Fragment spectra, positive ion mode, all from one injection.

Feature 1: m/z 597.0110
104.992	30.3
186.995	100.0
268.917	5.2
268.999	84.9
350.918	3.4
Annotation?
Reads as salt cluster ion (C14H21O14Na8+). Confidence 0.94. RT = 159 s

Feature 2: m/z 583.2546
285.129	6.5
295.043	3.0
297.063	100.0 C16H11NO5+•
298.116	5.5
299.091	12.9 C17H15O5+
510.198	4.4
539.199	7.5
547.151	2.1
565.181	15.5
566.148	24.6
Best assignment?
Ion formula probably C33H35N4O6+. This scan alone may not settle the call. Confidence 0.88. RT = 147 s

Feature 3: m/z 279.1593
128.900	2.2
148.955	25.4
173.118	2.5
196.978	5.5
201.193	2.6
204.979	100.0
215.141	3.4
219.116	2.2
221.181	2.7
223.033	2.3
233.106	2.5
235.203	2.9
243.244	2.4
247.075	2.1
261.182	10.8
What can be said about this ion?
Ion formula probably C16H23O4+. This scan alone may not settle the call. Much of the strong signal is not assigned to this ion. RT = 157 s

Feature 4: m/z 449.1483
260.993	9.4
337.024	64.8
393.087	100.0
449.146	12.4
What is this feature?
Mass differences fit C4H8 to 393.087. Formula candidates: C19H31O8P2+ (score 0.41, explains 100%); C24H27NaO5P+ (score 0.11, explains 100%). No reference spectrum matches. RT = 147 s

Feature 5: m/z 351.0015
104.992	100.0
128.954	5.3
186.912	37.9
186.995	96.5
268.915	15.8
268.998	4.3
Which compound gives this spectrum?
Reads as salt cluster ion (C8H12O8Na5+). Confidence 0.97. RT = 155 s

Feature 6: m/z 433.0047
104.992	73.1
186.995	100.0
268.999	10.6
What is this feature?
Reads as salt cluster ion (C10H15O10Na6+). Confidence 0.87. RT = 159 s

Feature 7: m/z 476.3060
131.070	3.3
133.086	100.0 C6H13O3+ (*CCOCCOCCO)
175.096	3.2
177.112	33.9 C8H17O4+ (*CCOCCOCCOCCO)
221.138	5.9 C10H21O5+ (*CCOCCOCCOCCOCCO)
265.164	2.6
309.189	2.1
415.254	3.8
459.280	19.4 C20H43O11+
Best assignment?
[M+NH4]+ of C20H42O11, probably decaethylene glycol, OCCOCCOCCOCCOCCOCCOCCOCCOCCOCCO. Class: Organooxygen compounds. Confidence 0.87. RT = 148 s.
Chance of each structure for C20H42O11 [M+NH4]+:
decaethylene glycol, OCCOCCOCCOCCOCCOCCOCCOCCOCCOCCO: 87%
something else: 13%

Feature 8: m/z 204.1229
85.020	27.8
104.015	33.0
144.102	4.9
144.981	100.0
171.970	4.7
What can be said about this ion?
Ion formula probably C9H18NO4+. This scan alone may not settle the call. Much of the strong signal is not assigned to this ion. RT = 144 s

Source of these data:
Species: Homo sapiens
Mass spectrometer: LTQ Velos ETD
Sample metadata: method: LC-MS/MS lipidomics positive mode; material: blood plasma; clinical group: undiagnosed disease network participant (proband or relative)
Project: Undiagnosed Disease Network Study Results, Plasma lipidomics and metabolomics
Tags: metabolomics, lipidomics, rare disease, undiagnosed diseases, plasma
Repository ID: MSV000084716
